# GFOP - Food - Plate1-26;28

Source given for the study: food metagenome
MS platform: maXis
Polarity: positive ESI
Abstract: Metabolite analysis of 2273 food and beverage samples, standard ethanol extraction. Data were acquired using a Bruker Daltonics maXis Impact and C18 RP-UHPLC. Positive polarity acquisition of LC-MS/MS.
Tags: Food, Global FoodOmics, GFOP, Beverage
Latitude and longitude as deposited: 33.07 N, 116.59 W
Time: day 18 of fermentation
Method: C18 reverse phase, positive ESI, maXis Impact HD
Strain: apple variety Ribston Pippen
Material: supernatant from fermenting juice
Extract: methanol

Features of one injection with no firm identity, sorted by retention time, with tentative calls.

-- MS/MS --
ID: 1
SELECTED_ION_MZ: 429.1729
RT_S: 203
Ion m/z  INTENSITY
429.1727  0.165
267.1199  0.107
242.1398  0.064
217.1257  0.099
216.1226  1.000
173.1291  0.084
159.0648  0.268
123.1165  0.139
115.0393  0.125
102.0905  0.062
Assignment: Ion formula C18H30NaO10+; adduct and structure open. A better scan would help confirm this. Much of the strong signal is not assigned to this ion.

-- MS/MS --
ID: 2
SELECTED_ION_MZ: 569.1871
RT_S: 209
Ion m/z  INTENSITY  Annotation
353.1014  0.043
341.1001  0.050  C19H17O6+
317.1013  0.076  C17H17O6+
276.0944  0.157
275.0911  1.000  C15H15O5+
193.0493  0.041  C10H9O4+
169.0490  0.401  C8H9O4+
149.0603  0.075  C9H9O2+
145.0494  0.053  C6H9O4+
133.0496  0.123  C5H9O4+
127.0388  0.058  C6H7O3+
115.0385  0.098  C5H7O3+
108.0531  0.055
107.0489  0.918  C7H7O+
97.0277  0.064  C5H5O2+
Assignment: Ion C26H33O14+, likely [M+H]+ of C26H32O14; structure open. Likely class: Flavonoids.
Possible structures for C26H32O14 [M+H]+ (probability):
O=C(CCc1ccc(O)cc1)c1c(O)cc(O)cc1OC1OC(COC2OCC(O)C(O)C2O)C(O)C(O)C1O, p=0.30
Phloretin xylosyl-galactoside, O=C(CCc1ccc(O)cc1)c1c(O)cc(O)cc1OC1OC(CO)C(O)C(O)C1OC1OC(CO)C(O)C1O, p=0.04
none of these, p=0.66

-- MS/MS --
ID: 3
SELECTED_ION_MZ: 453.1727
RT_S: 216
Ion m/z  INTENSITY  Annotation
453.1735  1.000  C20H30NaO10+ precursor
451.1581  0.055
409.1835  0.117  C19H30NaO8+
325.0938  0.063
305.1056  0.036
292.1253  0.056
291.1201  0.418  C14H20NaO5+
281.1041  0.053
273.1023  0.042
263.0941  0.039
247.1312  0.063
204.0583  0.046
203.0513  0.349  C6H12NaO6+
191.0311  0.049  C8H8NaO4+
185.0428  0.115
173.0949  0.050  C12H13O+
107.0860  0.038  C8H11+
105.0682  0.039
Assignment: Ion C20H30NaO10+, likely [M+Na]+ of C20H30O10; structure open. A better scan would help confirm this.

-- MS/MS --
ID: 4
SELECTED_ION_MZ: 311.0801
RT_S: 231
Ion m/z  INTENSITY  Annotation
311.0811  0.217  C12H15N4O4S+ precursor
245.1036  0.146  C12H13N4O2+
230.0800  0.050
218.0227  0.099  C6H8N3O4S+ (piece *S(=O)(=O)Nc1cc(OC)nc(OC)n1)
173.0571  0.076
167.0223  0.071
157.0793  0.062
156.0762  1.000  C6H10N3O2+ (piece *Nc1cc(OC)nc(OC)n1)
156.0114  0.441  C6H6NO2S+ (piece *S(=O)(=O)c1ccc(N)cc1)
155.0687  0.100
154.0605  0.083  C6H8N3O2+ (piece *Nc1cc(OC)nc(OC)n1)
149.0125  0.105
131.0010  0.072
108.0442  0.324  C6H6NO+
92.0495  0.177  C6H6N+ (piece *c1ccc(N)cc1)
Assignment: [M+H]+ of C12H14N4O4S, probably Sulfadimethoxine, COc1cc(NS(=O)(=O)c2ccc(N)cc2)nc(OC)n1. Likely class: Benzene and substituted derivatives.
Possible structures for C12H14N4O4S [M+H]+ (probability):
Sulfadimethoxine, COc1cc(NS(=O)(=O)c2ccc(N)cc2)nc(OC)n1, p=0.78
sulphamoprine, COc1cc(OC)nc(NS(=O)(=O)c2ccc(N)cc2)n1, p=0.09
Sulfadoxine, COc1ncnc(NS(=O)(=O)c2ccc(N)cc2)c1OC, p=0.05
none of these, p=0.08

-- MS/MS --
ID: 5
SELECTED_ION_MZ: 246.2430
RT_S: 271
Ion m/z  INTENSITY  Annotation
246.2428  1.000  C14H32NO2+ precursor
229.2322  0.033
228.2316  0.204  C14H30NO+
207.0184  0.027
202.2161  0.060  C12H28NO+
155.0318  0.027
149.0128  0.026
131.0005  0.041
106.0856  0.078  C4H12NO2+
102.0898  0.045
88.0752  0.064  C4H10NO+
70.0674  0.032
Assignment: Ion formula C14H32NO2+; adduct and structure open. A better scan would help confirm this.
Possible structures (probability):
Myristic acid, CCCCCCCCCCCCCC(=O)O as [M+NH4]+, p=0.30
2-[decyl(2-hydroxyethyl)amino]ethanol, CCCCCCCCCCN(CCO)CCO as [M+H]+, p=0.26
none of these, p=0.44

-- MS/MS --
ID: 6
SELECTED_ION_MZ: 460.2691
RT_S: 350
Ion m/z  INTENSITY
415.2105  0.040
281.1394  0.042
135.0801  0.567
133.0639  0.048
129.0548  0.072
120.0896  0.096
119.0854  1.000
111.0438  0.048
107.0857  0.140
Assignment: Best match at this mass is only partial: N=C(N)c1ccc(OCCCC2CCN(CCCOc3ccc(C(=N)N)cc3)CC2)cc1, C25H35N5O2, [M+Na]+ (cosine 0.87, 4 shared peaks). By mass alone: 129.0548 C6H9O3+, 119.0854 C9H11+, 107.0857 C8H11+.

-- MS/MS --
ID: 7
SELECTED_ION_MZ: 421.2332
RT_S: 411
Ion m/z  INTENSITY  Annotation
421.2328  1.000  C18H39NaO7P+ precursor
419.1840  0.159
393.9644  0.124
322.1505  0.102
321.1432  0.771  C12H27NaO6P+
265.0609  0.154
257.0140  0.107
223.0446  0.132
221.0536  0.284  C6H15NaO5P+
205.0357  0.144
203.0440  0.101  C6H13NaO4P+
167.0224  0.329
149.0137  0.585
146.9818  0.687  C2H5NaO4P+
131.0003  0.339
Assignment: Ion C18H39NaO7P+, likely [M+Na]+ of C18H39O7P; structure open. Likely class: Organic phosphoric acids and derivatives. A better scan would help confirm this.
Possible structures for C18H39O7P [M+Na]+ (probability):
Tri(butoxyethyl)phosphate, CCCCOCCOP(=O)(OCCOCCCC)OCCOCCCC, p=0.16
none of these, p=0.84

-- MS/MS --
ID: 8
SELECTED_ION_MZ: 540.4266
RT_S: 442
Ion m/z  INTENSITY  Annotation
540.4249  0.331  C31H58NO6+ precursor
366.3358  0.049  C23H44NO2+
341.3229  0.202
340.3208  1.000  C21H42NO2+
284.2638  0.045
283.2634  0.269  C18H35O2+
123.1150  0.190
102.0929  0.065
Assignment: Ion C31H58NO6+, likely [M+H]+ of C31H57NO6; structure open. Likely class: Fatty Acyls.
Possible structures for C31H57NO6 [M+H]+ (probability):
CCCCCCCCCCCCCCCC(=O)OCCN1C(C)(C)CC(OC(=O)CCC(=O)O)CC1(C)C (in silico), p=0.23
none of these, p=0.77
